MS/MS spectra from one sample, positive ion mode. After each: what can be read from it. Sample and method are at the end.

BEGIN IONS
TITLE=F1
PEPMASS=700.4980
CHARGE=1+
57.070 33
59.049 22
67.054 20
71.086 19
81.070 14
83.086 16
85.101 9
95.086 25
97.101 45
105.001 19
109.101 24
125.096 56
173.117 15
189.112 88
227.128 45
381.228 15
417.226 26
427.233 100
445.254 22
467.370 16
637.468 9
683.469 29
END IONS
Fragments with one fitting formula: 173.117 C9H17O3+, 109.101 C8H13+, 97.101 C7H13+, 95.086 C7H11+, 85.101 C6H13+, 83.086 C6H11+, 81.070 C6H9+, 71.086 C5H11+, 67.054 C5H7+, 59.049 C3H7O+, 57.070 C4H9+. Elutes at 9.7 min.

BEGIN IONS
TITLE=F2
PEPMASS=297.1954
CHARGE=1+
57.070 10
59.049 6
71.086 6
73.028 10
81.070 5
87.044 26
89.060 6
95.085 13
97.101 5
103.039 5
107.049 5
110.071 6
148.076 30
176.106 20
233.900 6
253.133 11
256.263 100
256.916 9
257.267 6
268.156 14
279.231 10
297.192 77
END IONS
Fragments with one fitting formula: 107.049 C7H7O+, 97.101 C7H13+, 95.085 C7H11+, 89.060 C4H9O2+, 87.044 C4H7O2+, 81.070 C6H9+, 73.028 C3H5O2+, 71.086 C5H11+, 59.049 C3H7O+, 57.070 C4H9+. Elutes at 10.4 min.

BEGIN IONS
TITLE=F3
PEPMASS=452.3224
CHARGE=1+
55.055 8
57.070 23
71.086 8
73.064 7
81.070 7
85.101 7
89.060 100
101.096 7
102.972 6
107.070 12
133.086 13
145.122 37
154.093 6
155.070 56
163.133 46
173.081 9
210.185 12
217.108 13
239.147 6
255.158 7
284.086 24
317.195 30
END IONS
Tentatively Bis[2-(2-butoxyethoxy)ethyl] hexandioate, CCCCOCCOCCOC(=O)CCCCC(=O)OCCOCCOCCCC (C22H42O8, [M+NH4]+). (p = 0.69). Elutes at 10.5 min.
Fragment ions: m/z 217.108 C10H17O5+ | m/z 210.185 C13H24NO+ | m/z 173.081 C8H13O4+ | m/z 163.133 C8H19O3+ | m/z 155.070 C8H11O3+ | m/z 145.122 C8H17O2+ | m/z 133.086 C6H13O3+ | m/z 107.070 C4H11O3+ | m/z 101.096 C6H13O+ | m/z 89.060 C4H9O2+ | m/z 85.101 C6H13+ | m/z 81.070 C6H9+ | m/z 73.064 C4H9O+ | m/z 71.086 C5H11+ | m/z 57.070 C4H9+ | m/z 55.055 C4H7+
Possible structures for C22H42O8 [M+NH4]+ (probability): Bis[2-(2-butoxyethoxy)ethyl] hexandioate, CCCCOCCOCCOC(=O)CCCCC(=O)OCCOCCOCCCC: 69% | something else: 31%

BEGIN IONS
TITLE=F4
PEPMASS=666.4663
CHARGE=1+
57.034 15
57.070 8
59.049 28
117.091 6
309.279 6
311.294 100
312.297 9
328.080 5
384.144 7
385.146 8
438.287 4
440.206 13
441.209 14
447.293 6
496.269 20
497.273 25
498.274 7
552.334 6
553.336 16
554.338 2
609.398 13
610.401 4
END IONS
Fragments with one fitting formula: 117.091 C6H13O2+, 59.049 C3H7O+, 57.070 C4H9+, 57.034 C3H5O+. Elutes at 11.3 min.

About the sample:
Source given for the study: built environment
Acquired on: Q Exactive
Run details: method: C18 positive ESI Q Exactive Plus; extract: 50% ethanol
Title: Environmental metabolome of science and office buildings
Keywords: built environment
Accession: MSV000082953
